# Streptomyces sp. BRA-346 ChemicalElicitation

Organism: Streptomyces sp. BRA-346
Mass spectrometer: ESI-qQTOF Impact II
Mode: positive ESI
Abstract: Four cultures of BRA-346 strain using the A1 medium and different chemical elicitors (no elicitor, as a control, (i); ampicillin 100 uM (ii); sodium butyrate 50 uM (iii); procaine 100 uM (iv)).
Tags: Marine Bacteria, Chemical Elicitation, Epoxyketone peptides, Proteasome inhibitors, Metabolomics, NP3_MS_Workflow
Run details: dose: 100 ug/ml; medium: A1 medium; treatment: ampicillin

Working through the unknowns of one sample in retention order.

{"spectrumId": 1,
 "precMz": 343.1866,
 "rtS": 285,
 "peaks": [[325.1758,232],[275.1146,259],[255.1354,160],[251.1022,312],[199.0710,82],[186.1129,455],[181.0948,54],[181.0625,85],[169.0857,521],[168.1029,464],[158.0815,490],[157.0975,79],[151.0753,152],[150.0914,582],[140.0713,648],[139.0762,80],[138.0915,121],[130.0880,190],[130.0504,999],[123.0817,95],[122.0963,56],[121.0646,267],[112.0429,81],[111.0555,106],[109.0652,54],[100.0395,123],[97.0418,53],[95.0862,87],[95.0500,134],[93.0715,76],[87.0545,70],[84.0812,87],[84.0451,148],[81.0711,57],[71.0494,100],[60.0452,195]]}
Tentatively TMC-86A, C=C(C)CC(NC(=O)C(CO)NC(=O)CCC)C(=O)C1(CO)CO1 or a related isomer (C16H26N2O6, [M+H]+).
Ranked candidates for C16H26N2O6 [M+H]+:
- TMC-86A, C=C(C)CC(NC(=O)C(CO)NC(=O)CCC)C(=O)C1(CO)CO1 0.26
- C=C(C)CC(NC(=O)C(CO)NC(=O)CCC)C(=O)C1OC1CO 0.14
- something else 0.60
Peak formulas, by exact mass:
- 325.1758 = C16H25N2O5+ loss of H2O
- 255.1354 = C12H19N2O4+ loss of C4H8O2
- 186.1129 = C9H16NO3+ loss of C7H11NO3
- 181.0625 = C8H9N2O3+ loss of C8H18O3
- 169.0857 = C9H13O3+ loss of C7H14N2O3
- 168.1029 = C9H14NO2+ loss of C7H13NO4
- 158.0815 = C7H12NO3+ loss of C9H15NO3
- 157.0975 = C7H13N2O2+ loss of C9H14O4
- 151.0753 = C9H11O2+ loss of C7H16N2O4
- 150.0914 = C9H12NO+ loss of C7H15NO5
- 140.0713 = C7H10NO2+
- 139.0762 = C8H11O2+
- 138.0915 = C8H12NO+
- 130.0504 = C5H8NO3+
- 123.0817 = C8H11O+
- 122.0963 = C8H12N+
- 121.0646 = C8H9O+
- 111.0555 = C5H7N2O+
- 109.0652 = C7H9O+
- 100.0395 = C4H6NO2+
- 95.0862 = C7H11+
- 95.0500 = C6H7O+
- 84.0812 = C5H10N+
- 84.0451 = C4H6NO+
- 81.0711 = C6H9+
- 71.0494 = C4H7O+
- 60.0452 = C2H6NO+

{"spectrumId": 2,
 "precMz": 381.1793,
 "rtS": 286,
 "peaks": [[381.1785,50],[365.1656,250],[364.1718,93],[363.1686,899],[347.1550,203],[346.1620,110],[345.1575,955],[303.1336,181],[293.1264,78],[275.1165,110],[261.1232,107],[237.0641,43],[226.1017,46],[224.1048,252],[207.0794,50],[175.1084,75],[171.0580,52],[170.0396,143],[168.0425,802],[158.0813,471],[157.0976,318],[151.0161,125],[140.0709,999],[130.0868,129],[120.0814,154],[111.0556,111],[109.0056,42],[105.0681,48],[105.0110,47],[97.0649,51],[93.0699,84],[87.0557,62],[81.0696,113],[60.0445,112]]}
Mass differences fit H2O to 363.1686, C6H6 to 303.1336. Low-mass fragments fit 120.0814 C8H10N+, 111.0556 C5H7N2O+, 93.0699 C7H9+, 87.0557 C3H7N2O+, 81.0696 C6H9+, 60.0445 C2H6NO+. Candidate ion formulas, none certain: C20H26N2NaO4+, score 0.15.

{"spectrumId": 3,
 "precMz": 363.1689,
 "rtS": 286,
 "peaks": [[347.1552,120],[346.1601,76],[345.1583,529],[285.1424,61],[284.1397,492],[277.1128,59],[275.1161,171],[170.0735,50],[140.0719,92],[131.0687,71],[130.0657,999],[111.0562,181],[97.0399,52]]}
Mass differences fit H2O to 345.1583. Low-mass fragments fit 140.0719 C7H10NO2+, 130.0657 C9H8N+, 111.0562 C5H7N2O+, 97.0399 C4H5N2O+.

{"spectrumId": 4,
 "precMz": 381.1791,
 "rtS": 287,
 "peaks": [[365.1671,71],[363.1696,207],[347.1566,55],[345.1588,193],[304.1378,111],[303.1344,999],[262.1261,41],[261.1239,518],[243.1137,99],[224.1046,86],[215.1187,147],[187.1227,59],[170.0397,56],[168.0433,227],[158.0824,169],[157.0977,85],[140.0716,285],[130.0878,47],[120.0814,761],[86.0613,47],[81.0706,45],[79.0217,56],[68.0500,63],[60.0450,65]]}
Mass differences fit H2O to 363.1696, 2 H2O to 345.1588, C6H6 to 303.1344. Low-mass fragments fit 158.0824 C7H12NO3+, 140.0716 C7H10NO2+, 120.0814 C8H10N+, 68.0500 C4H6N+, 60.0450 C2H6NO+. Candidate ion formulas, none certain: C20H26N2NaO4+, score 0.11.

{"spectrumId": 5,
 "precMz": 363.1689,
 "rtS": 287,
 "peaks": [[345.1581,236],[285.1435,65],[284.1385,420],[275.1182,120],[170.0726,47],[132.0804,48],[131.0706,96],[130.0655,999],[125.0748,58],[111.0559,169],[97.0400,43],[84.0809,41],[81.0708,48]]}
Mass differences fit H2O to 345.1581. Low-mass fragments fit 130.0655 C9H8N+, 111.0559 C5H7N2O+.

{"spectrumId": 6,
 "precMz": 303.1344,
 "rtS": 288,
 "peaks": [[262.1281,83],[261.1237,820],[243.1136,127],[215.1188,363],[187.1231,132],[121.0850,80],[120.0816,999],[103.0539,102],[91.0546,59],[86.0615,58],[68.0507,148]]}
Tentatively Nigrosporaamide A, CC(=O)OC1CC2C(=O)NC(Cc3ccccc3)C(=O)N2C1 or a related isomer (C16H18N2O4, [M+H]+). Likely class: Carboxylic acids and derivatives.
Ranked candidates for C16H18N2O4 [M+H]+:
- Nigrosporaamide A, CC(=O)OC1CC2C(=O)NC(Cc3ccccc3)C(=O)N2C1 0.63
- something else 0.37
Peak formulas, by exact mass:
- 261.1237 = C14H17N2O3+ loss of C2H2O
- 243.1136 = C14H15N2O2+ loss of C2H4O2
- 215.1188 = C13H15N2O+ loss of C3H4O3
- 187.1231 = C12H15N2+ loss of C4H4O4
- 120.0816 = C8H10N+ loss of C8H9NO4
- 103.0539 = C8H7+
- 91.0546 = C7H7+
- 68.0507 = C4H6N+

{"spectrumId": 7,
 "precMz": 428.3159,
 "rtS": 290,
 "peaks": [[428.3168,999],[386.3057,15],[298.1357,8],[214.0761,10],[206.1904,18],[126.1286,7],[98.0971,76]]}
C27H42NO3+; most likely C27H41NO3 as [M+H]+. No structure assigned.
Ranked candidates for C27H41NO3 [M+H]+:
- Peimisine, CC1=C2CC3C(CC(=O)C4CC(O)CCC43C)C2CCC12OC1CC(C)CNC1C2C 0.12
- CC1CCC2C(C)C3CCC4(O)C(CC5C4CC(=O)C4CC(=O)CCC45C)C3CN2C1 0.05
- something else 0.83
Peak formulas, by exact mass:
- 428.3168 = precursor
- 386.3057 = C25H40NO2+ loss of C2H2O
- 206.1904 = C14H24N+
- 126.1286 = C8H16N+
- 98.0971 = C6H12N+

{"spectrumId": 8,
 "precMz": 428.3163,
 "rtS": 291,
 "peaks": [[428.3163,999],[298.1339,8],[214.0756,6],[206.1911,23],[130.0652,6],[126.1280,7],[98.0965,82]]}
C27H42NO3+; most likely C27H41NO3 as [M+H]+. No structure assigned.
Ranked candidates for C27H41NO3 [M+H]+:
- Peimisine, CC1=C2CC3C(CC(=O)C4CC(O)CCC43C)C2CCC12OC1CC(C)CNC1C2C 0.12
- CC1CCC2C(C)C3CCC4(O)C(CC5C4CC(=O)C4CC(=O)CCC45C)C3CN2C1 0.05
- something else 0.83
Peak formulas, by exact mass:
- 428.3163 = precursor
- 206.1911 = C14H24N+
- 130.0652 = C9H8N+
- 126.1280 = C8H16N+
- 98.0965 = C6H12N+

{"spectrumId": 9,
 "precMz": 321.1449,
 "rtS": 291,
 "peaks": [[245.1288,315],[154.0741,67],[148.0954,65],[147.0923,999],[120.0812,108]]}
Best ion formula, uncertain: C16H21N2O5+. This ion alone may not settle the call.
Peak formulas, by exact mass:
- 245.1288 = C14H17N2O2+ loss of C2H4O3
- 147.0923 = C9H11N2+ loss of C7H10O5
- 120.0812 = C8H10N+

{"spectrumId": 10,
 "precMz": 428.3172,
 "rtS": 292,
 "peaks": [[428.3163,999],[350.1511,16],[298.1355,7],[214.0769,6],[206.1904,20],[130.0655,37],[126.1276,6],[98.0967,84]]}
C27H42NO3+; most likely C27H41NO3 as [M+H]+. No structure assigned.
Ranked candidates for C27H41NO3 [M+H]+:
- Peimisine, CC1=C2CC3C(CC(=O)C4CC(O)CCC43C)C2CCC12OC1CC(C)CNC1C2C 0.13
- CC1CCC2C(C)C3CCC4(O)C(CC5C4CC(=O)C4CC(=O)CCC45C)C3CN2C1 0.07
- CC1CCC2C(C)C3C(CC4C5CC=C6CC(O)CC(=O)C6(C)C5CC(O)C43C)N2C1 0.05
- CC1CCC2C(C)C3CC(O)C4C(=C3CN2C1)CC1C4CC(=O)C2CC(O)CCC21C (in silico) 0.04
- something else 0.71
Peak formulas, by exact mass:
- 428.3163 = precursor
- 206.1904 = C14H24N+
- 130.0655 = C9H8N+
- 126.1276 = C8H16N+
- 98.0967 = C6H12N+

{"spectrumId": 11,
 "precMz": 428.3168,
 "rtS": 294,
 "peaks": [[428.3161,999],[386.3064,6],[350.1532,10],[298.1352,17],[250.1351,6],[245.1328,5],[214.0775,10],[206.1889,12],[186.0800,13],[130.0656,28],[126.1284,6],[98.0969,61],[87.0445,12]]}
C27H42NO3+; most likely C27H41NO3 as [M+H]+. No structure assigned.
Ranked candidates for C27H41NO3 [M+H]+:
- Peimisine, CC1=C2CC3C(CC(=O)C4CC(O)CCC43C)C2CCC12OC1CC(C)CNC1C2C 0.13
- CC1CCC2C(C)C3CCC4(O)C(CC5C4CC(=O)C4CC(=O)CCC45C)C3CN2C1 0.07
- CC1CCC2C(C)C3C(CC4C5CC=C6CC(O)CC(=O)C6(C)C5CC(O)C43C)N2C1 0.05
- CC1CCC2C(C)C3CC(O)C4C(=C3CN2C1)CC1C4CC(=O)C2CC(O)CCC21C (in silico) 0.04
- something else 0.71
Peak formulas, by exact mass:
- 428.3161 = precursor
- 386.3064 = C25H40NO2+ loss of C2H2O
- 130.0656 = C9H8N+
- 126.1284 = C8H16N+
- 98.0969 = C6H12N+
- 87.0445 = C4H7O2+

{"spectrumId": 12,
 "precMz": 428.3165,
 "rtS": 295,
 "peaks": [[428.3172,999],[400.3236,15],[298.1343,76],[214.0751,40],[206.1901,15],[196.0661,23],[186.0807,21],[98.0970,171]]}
C27H42NO3+; most likely C27H41NO3 as [M+H]+. No structure assigned.
Ranked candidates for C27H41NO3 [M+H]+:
- Peimisine, CC1=C2CC3C(CC(=O)C4CC(O)CCC43C)C2CCC12OC1CC(C)CNC1C2C 0.07
- CC1CCC2C(C)C3CCC4(O)C(CC5C4CC(=O)C4CC(=O)CCC45C)C3CN2C1 0.06
- something else 0.87
Peak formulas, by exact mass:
- 428.3172 = precursor
- 400.3236 = C26H42NO2+ loss of CO
- 206.1901 = C14H24N+
- 98.0970 = C6H12N+

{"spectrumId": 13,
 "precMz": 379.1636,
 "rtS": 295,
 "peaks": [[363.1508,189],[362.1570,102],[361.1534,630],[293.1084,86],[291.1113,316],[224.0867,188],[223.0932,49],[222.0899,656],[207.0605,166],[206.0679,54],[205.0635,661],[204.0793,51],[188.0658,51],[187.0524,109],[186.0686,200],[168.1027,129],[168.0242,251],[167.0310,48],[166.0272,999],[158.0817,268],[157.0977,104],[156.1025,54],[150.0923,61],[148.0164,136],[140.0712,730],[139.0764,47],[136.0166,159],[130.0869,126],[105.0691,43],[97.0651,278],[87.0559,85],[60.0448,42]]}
Best ion formula, uncertain: C20H24N2NaO4+. This ion alone may not settle the call.
Peak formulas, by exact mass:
- 361.1534 = C20H22N2NaO3+ loss of H2O
- 291.1113 = C16H16N2NaO2+ loss of C4H8O2
- 222.0899 = C13H13NNaO+ loss of C7H11NO3
- 205.0635 = C13H10NaO+ loss of C7H14N2O3
- 204.0793 = C13H11NNa+ loss of C7H13NO4
- 186.0686 = C12H10O2+•
- 168.1027 = C9H14NO2+
- 166.0272 = C9H5NNaO+
- 158.0817 = C7H12NO3+
- 157.0977 = C7H13N2O2+
- 156.1025 = C8H14NO2+
- 150.0923 = C9H12NO+
- 140.0712 = C7H10NO2+
- 139.0764 = C8H11O2+
- 130.0869 = C6H12NO2+
- 97.0651 = C6H9O+
- 87.0559 = C3H7N2O+
- 60.0448 = C2H6NO+

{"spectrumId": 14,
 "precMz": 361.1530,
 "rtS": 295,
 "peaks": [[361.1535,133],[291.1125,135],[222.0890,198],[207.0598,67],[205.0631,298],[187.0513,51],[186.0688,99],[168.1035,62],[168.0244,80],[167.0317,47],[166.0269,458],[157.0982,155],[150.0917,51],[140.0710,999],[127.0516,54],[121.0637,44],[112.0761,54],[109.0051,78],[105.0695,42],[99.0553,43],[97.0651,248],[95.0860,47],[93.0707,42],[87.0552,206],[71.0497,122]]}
Low-mass fragments fit 168.1035 C9H14NO2+, 87.0552 C3H7N2O+, 71.0497 C4H7O+. Candidate ion formulas, none certain: C15H26N2O6P+, score 0.37.

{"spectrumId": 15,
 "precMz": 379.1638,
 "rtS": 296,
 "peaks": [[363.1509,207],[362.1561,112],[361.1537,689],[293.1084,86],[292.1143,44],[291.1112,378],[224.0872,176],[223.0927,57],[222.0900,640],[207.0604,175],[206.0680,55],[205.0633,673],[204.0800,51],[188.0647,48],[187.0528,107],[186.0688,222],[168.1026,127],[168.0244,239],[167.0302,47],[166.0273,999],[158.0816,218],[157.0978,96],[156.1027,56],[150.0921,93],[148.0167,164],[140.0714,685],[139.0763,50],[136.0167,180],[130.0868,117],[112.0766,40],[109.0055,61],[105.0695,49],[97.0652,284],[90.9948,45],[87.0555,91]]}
Best ion formula, uncertain: C20H24N2NaO4+. This ion alone may not settle the call.
Peak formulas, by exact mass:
- 361.1537 = C20H22N2NaO3+ loss of H2O
- 291.1112 = C16H16N2NaO2+ loss of C4H8O2
- 222.0900 = C13H13NNaO+ loss of C7H11NO3
- 205.0633 = C13H10NaO+ loss of C7H14N2O3
- 204.0800 = C13H11NNa+ loss of C7H13NO4
- 186.0688 = C12H10O2+•
- 168.1026 = C9H14NO2+
- 166.0273 = C9H5NNaO+
- 158.0816 = C7H12NO3+
- 157.0978 = C7H13N2O2+
- 156.1027 = C8H14NO2+
- 150.0921 = C9H12NO+
- 140.0714 = C7H10NO2+
- 139.0763 = C8H11O2+
- 130.0868 = C6H12NO2+
- 112.0766 = C6H10NO+
- 105.0695 = C8H9+
- 97.0652 = C6H9O+
- 87.0555 = C3H7N2O+

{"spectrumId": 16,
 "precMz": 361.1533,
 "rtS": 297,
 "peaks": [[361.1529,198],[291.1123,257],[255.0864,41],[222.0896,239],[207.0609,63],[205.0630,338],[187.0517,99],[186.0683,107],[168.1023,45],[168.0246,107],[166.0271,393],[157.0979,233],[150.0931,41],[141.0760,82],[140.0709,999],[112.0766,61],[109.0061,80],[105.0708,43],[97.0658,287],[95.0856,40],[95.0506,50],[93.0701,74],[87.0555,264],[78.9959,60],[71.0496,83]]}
Low-mass fragments fit 157.0979 C7H13N2O2+, 112.0766 C6H10NO+, 97.0658 C6H9O+, 93.0701 C7H9+, 87.0555 C3H7N2O+, 71.0496 C4H7O+. Candidate ion formulas, none certain: C15H26N2O6P+, score 0.25.
